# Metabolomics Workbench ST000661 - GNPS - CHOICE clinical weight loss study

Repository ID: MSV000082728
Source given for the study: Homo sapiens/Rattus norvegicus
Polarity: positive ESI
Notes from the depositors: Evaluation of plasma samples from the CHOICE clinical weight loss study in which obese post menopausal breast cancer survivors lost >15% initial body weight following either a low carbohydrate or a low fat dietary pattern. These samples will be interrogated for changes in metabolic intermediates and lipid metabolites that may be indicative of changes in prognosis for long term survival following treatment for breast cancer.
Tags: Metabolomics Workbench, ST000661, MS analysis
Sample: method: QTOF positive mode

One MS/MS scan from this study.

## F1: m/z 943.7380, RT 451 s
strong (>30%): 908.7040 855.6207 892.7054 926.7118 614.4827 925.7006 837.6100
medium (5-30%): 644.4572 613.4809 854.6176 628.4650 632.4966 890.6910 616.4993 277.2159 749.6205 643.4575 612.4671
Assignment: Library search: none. No confident formula. Losses from the precursor: NH3 to 926.7118, H2O + NH3 to 908.7040.
